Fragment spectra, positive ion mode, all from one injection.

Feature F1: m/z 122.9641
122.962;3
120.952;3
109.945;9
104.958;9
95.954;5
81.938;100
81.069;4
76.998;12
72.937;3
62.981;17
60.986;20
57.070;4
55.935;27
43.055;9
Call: Reads as inorganic or metal-containing ion. Estimated probability 0.80.

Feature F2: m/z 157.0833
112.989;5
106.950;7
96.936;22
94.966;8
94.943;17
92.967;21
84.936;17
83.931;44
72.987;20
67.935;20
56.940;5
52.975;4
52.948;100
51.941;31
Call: Reads as inorganic or metal-containing ion. Estimated probability 0.80.

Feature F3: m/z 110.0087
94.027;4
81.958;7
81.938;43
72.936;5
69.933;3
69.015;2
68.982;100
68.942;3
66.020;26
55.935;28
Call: Reads as inorganic or metal-containing ion. Estimated probability 0.80.

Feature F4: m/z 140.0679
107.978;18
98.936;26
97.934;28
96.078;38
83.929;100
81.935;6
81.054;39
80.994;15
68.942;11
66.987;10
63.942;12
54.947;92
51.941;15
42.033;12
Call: Reads as inorganic or metal-containing ion. Estimated probability 0.80.

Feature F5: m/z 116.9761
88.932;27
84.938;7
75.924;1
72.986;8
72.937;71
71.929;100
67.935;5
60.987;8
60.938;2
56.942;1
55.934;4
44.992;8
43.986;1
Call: Reads as inorganic or metal-containing ion. Estimated probability 0.80.

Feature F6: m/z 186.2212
186.221;100 "C12H28N+ (precursor)"
150.055;2
140.911;3
138.983;4
130.160;38 "C8H20N+ loss of C4H8"
126.945;3
100.969;4
93.060;4
84.958;2
74.097;21 "C4H12N+ loss of C8H16"
72.936;4
57.070;38 "C4H9+ loss of C8H19N"
44.051;4
41.039;17 "C3H5+ loss of C9H23N"
Call: Tentative composition C12H28N+. This spectrum alone may not be enough to confirm it. Estimated probability 0.81.

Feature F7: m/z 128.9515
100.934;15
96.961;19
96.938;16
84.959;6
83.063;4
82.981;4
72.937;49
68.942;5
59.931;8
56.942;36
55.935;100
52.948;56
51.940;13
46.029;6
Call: Reads as inorganic or metal-containing ion. Estimated probability 0.80.

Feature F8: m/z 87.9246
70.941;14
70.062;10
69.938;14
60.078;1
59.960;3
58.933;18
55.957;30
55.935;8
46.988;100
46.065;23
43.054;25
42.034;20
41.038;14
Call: Reads as inorganic or metal-containing ion. Estimated probability 0.80.

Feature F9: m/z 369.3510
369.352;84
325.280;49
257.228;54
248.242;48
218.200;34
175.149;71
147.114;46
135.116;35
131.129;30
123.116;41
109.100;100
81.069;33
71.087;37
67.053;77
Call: Fragments with one fitting formula: 135.116 C10H15+, 131.129 C5H15N4+, 123.116 C9H15+, 109.100 C8H13+, 81.069 C6H9+.

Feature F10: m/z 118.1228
118.123;8 "C6H16NO+ (precursor)"
100.112;30 "C6H14N+ loss of H2O"
74.096;5 "C4H12N+ loss of C2H4O"
73.938;4
72.937;14
72.081;44 "C4H10N+ loss of C2H6O"
71.930;8
70.064;4 "C4H8N+ loss of C2H8O"
59.073;100
58.065;86 "C3H8N+ loss of C3H8O"
46.065;3
45.034;18 "C2H5O+ loss of C4H11N"
44.992;3
44.050;47 "C2H6N+ loss of C4H10O"
Call: [M+H]+ of C6H15NO, probably N,N-Diethylethanolamine, CCN(CC)CCO. Estimated probability 0.80.
Candidates for C6H15NO [M+H]+, with the chance of each: N,N-Diethylethanolamine, CCN(CC)CCO: 0.80; none of these: 0.20

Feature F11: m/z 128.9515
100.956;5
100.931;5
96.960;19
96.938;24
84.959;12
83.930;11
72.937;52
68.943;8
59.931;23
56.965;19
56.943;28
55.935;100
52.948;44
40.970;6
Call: Reads as inorganic or metal-containing ion. Estimated probability 0.80.

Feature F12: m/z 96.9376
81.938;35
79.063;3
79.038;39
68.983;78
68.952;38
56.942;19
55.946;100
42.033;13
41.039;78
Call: Reads as inorganic or metal-containing ion. Estimated probability 0.80.

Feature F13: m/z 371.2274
203.176;1
177.110;3
134.087;1
133.085;33 "C6H13O3+"
117.090;1
90.064;2
89.060;100 "C4H9O2+"
87.044;2
73.064;1
73.047;1
45.034;69 "C2H5O+"
Call: [M+H]+ of C16H34O9, probably Octaethylene glycol, OCCOCCOCCOCCOCCOCCOCCOCCO. Estimated probability 0.86.
Candidates for C16H34O9 [M+H]+, with the chance of each: Octaethylene glycol, OCCOCCOCCOCCOCCOCCOCCOCCO: 0.86; none of these: 0.14

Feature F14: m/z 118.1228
118.122;10 "C6H16NO+ (precursor)"
100.112;16 "C6H14N+ loss of H2O"
76.934;2
74.097;9 "C4H12N+ loss of C2H4O"
73.939;2
72.935;9
72.081;35 "C4H10N+ loss of C2H6O"
71.930;5
59.073;100
58.066;65 "C3H8N+ loss of C3H8O"
46.066;4 "C2H8N+ loss of C4H8O"
45.034;21 "C2H5O+ loss of C4H11N"
44.050;36 "C2H6N+ loss of C4H10O"
42.034;2
Call: [M+H]+ of C6H15NO, probably N,N-Diethylethanolamine, CCN(CC)CCO. Estimated probability 0.80.
Candidates for C6H15NO [M+H]+, with the chance of each: N,N-Diethylethanolamine, CCN(CC)CCO: 0.80; none of these: 0.20

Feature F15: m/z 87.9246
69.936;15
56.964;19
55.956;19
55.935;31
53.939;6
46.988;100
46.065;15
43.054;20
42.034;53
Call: Reads as inorganic or metal-containing ion. Estimated probability 0.80.

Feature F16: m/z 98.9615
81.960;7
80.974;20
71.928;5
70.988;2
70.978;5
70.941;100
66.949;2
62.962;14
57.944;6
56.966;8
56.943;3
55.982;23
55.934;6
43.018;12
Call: Reads as inorganic or metal-containing ion. Estimated probability 0.80.

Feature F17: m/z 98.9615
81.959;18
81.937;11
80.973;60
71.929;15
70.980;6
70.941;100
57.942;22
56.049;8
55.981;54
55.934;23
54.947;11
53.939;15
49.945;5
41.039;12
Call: Reads as inorganic or metal-containing ion. Estimated probability 0.80.

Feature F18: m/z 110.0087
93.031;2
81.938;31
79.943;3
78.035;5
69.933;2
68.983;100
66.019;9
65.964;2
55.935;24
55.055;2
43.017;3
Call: Reads as inorganic or metal-containing ion. Estimated probability 0.80.

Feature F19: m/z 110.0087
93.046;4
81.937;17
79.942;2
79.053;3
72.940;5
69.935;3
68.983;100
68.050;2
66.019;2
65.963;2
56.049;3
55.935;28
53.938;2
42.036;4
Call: Reads as inorganic or metal-containing ion. Estimated probability 0.80.

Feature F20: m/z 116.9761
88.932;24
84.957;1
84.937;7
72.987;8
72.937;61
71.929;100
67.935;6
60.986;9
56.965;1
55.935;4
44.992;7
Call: Reads as inorganic or metal-containing ion. Estimated probability 0.80.

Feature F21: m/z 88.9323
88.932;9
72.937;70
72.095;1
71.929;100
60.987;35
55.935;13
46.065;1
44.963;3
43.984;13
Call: Reads as inorganic or metal-containing ion. Estimated probability 0.80.

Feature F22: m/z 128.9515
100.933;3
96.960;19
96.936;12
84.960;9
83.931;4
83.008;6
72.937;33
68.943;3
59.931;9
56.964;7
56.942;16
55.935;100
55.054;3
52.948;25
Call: Reads as inorganic or metal-containing ion. Estimated probability 0.80.

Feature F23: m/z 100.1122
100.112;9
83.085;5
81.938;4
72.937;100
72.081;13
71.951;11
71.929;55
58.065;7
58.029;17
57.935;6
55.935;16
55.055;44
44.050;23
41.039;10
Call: C6H14N+; most likely C6H13N as [M+H]+. No structure assigned. Much of the strong signal is not assigned to this ion.

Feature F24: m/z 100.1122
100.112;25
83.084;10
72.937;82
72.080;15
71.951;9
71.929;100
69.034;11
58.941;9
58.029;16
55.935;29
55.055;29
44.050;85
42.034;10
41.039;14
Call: C6H14N+; most likely C6H13N as [M+H]+. No structure assigned. Much of the strong signal is not assigned to this ion.

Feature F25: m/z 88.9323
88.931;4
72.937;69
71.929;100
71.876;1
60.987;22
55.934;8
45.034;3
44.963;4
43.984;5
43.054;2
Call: Reads as inorganic or metal-containing ion. Estimated probability 0.80.

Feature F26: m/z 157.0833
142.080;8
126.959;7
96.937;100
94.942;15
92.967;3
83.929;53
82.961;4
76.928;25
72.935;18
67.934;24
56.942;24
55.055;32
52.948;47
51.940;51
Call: Reads as inorganic or metal-containing ion. Estimated probability 0.80.

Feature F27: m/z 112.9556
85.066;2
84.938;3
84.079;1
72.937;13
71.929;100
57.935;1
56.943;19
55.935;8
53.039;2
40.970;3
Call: Reads as inorganic or metal-containing ion. Estimated probability 0.80.

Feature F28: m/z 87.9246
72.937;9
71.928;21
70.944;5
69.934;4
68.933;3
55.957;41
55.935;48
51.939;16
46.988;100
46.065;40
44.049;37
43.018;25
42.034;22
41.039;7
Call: Reads as inorganic or metal-containing ion. Estimated probability 0.80.

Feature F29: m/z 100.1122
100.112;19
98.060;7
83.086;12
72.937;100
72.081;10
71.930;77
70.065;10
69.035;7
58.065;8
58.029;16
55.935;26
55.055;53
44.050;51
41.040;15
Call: C6H14N+; most likely C6H13N as [M+H]+. No structure assigned. Much of the strong signal is not assigned to this ion.

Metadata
Organism or sample type: Homo sapiens
Instrument: 6545 Q-TOF LC/MS
Study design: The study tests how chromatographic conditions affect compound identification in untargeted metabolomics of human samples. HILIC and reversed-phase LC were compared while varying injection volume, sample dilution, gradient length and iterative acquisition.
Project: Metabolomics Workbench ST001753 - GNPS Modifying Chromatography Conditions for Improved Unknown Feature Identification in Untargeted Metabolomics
